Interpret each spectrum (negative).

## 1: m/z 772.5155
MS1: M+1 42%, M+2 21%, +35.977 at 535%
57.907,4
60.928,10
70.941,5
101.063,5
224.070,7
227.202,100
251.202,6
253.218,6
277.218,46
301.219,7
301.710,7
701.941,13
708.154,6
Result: Best ion formula, uncertain: C41H75NO10P-. Confidence 0.60. tR 8.3 min.
Fragment ions: 224.070 C7H15NO5P-; 227.202 C14H27O2-; 251.202 C16H27O2-; 253.218 C16H29O2-; 277.218 C18H29O2-; 301.219 C20H29O2-

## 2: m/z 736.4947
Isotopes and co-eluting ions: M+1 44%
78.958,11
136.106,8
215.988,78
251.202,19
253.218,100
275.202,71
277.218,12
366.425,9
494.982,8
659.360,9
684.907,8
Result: Ion C41H71NO8P-, likely [M-H]- of C41H72NO8P; structure open. Class: Glycerophospholipids. Confidence 0.93. tR 7.9 min.
Chance of each structure for C41H72NO8P [M-H]-: CCC=CCC=CCC=CCC=CCCCCC(=O)OC(COC(=O)CCCCCCCC=CCCCCCC)COP(=O)(O)OCCN(C)C (25%); CCC=CCC=CCC=CCC=CCCCCC(=O)OCC(COP(=O)(O)OCCN(C)C)OC(=O)CCCCCCCC=CCCCCCC (12%); not listed (63%)
Fragment ions: 251.202 C16H27O2-; 253.218 C16H29O2-; 275.202 C18H27O2-; 277.218 C18H29O2-

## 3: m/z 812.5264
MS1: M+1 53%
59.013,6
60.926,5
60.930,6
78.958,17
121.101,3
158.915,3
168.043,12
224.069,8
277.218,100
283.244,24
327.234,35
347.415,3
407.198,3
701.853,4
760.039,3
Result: Ion C47H75NO8P-, likely [M-H]- of C47H76NO8P; structure open. Confidence 0.97. tR 8.2 min.
Chance of each structure for C47H76NO8P [M-H]-: CCC=CCC=CCC=CCC=CCC=CCC=CCCC(=O)OC(COC(=O)CCCCCCCC=CCC=CCC=CCC)COP(=O)(O)OCCN(C)C (14%); CCC=CCC=CCC=CCC=CCC=CCC=CCCC(=O)OCC(COP(=O)(O)OCCN(C)C)OC(=O)CCCCCCCC=CCC=CCC=CCC (11%); not listed (75%)
Fragment ions: 168.043 C8H8O4-•; 224.069 C7H15NO5P-; 277.218 C18H29O2-; 283.244 C21H31-; 327.234 C22H31O2-

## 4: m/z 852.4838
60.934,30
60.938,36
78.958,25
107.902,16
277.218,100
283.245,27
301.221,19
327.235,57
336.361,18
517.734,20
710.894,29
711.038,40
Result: Ion C48H71NO10P-, likely [M-H]- of C48H72NO10P; structure open. The spectrum may be mixed. tR 8.5 min.

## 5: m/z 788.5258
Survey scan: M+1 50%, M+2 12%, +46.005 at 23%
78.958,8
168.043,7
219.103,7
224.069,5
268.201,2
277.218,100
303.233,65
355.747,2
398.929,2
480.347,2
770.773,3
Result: Best ion formula, uncertain: C45H75NO8P-. This ion alone may not settle the call. Confidence 0.72. tR 8.2 min.
Fragment ions: 219.103 C13H15O3-; 224.069 C7H15NO5P-; 277.218 C18H29O2-; 303.233 C20H31O2-

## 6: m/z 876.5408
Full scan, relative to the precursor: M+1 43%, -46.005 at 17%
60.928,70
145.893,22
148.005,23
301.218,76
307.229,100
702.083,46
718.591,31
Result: Best ion formula, uncertain: C48H79NO11P-. Confidence 0.72. tR 8.1 min.
Fragment ions: 301.218 C20H29O2-; 307.229 C19H31O3-

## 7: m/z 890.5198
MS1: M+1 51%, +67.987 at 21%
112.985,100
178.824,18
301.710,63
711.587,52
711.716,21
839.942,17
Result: Best ion formula, uncertain: C48H77NO12P-. A better scan would help confirm this. Some main peaks are unassigned, so the spectrum may be mixed. tR 7.9 min.

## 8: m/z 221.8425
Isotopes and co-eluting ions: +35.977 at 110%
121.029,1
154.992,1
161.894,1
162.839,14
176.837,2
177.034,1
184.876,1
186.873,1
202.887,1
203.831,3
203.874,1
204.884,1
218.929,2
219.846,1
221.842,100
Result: Reads as inorganic or metal-containing ion. Confidence 0.80. tR 7.9 min.

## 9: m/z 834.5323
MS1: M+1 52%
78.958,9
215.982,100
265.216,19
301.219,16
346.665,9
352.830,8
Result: Best ion formula, uncertain: C46H77NO10P-. A better scan would help confirm this. tR 8.1 min.

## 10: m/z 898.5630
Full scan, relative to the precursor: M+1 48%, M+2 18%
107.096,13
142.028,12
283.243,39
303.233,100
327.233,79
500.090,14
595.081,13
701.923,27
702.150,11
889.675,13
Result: Composition C51H81NO10P-; not identified further. tR 8.5 min.

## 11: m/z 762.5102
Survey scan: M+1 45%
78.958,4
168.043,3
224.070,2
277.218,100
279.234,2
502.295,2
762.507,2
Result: Ion C43H73NO8P-, likely [M-H]- of C43H74NO8P; structure open. Class: Glycerophospholipids. Confidence 0.86. tR 8.0 min.
Chance of each structure for C43H74NO8P [M-H]-: CCC=CCC=CCC=CCCCCCCCC(=O)OCC(COP(=O)(O)OCCN(C)C)OC(=O)CCCCC=CCC=CCC=CCCCCC (11%); not listed (89%)
Fragment ions: 277.218 C18H29O2-; 762.507 precursor

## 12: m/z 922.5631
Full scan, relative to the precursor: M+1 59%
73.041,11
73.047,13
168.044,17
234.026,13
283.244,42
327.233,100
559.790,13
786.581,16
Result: Likely the lipid PC 44:12 (C52H80NO8P, [M+HCOO]-). Confidence 0.83. tR 8.5 min.
Fragment ions: 168.044 C4H11NO4P-; 283.244 C21H31-; 327.233 C22H31O2-

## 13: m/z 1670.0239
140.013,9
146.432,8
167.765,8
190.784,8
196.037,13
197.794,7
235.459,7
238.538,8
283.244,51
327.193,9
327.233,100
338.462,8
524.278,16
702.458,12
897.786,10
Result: Likely the lipid PE 44:12 (C49H74NO8P, [2M-H]-). This ion alone may not settle the call. Confidence 0.71. tR 8.6 min.
Fragment ions: 140.013 C2H7NO4P-; 283.244 C21H31-; 327.193 C16H27N2O5-; 327.233 C15H36O5P-

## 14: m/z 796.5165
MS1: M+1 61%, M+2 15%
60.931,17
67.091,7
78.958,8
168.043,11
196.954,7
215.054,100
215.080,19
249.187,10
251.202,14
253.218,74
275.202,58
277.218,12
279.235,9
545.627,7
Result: Best ion formula, uncertain: C43H75NO10P-. A better scan would help confirm this. Confidence 0.75. tR 7.9 min.
Fragment ions: 168.043 C8H8O4-•; 215.080 C9H13NO5-•; 249.187 C16H25O2-; 251.202 C16H27O2-; 253.218 C16H29O2-; 275.202 C18H27O2-; 277.218 C18H29O2-; 279.235 C18H31O2-

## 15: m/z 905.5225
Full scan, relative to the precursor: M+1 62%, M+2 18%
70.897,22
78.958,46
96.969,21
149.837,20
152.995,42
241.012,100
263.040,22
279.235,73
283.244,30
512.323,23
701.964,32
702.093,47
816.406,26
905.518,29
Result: Best ion formula, uncertain: C49H78O13P-. A better scan would help confirm this. tR 8.2 min.

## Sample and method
Organism or sample type: Danio rerio
Mass spectrometer: Thermo Q Exactive HF-X Orbitrap
Preparation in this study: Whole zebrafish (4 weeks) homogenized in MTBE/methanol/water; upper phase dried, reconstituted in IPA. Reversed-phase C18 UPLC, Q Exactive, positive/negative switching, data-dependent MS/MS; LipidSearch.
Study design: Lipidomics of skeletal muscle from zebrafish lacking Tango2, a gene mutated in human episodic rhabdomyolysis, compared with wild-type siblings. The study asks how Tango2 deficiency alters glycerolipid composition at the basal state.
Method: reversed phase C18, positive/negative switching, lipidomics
Time: 4 weeks
Material: muscle
Genotype: tango2 mutant
Dataset: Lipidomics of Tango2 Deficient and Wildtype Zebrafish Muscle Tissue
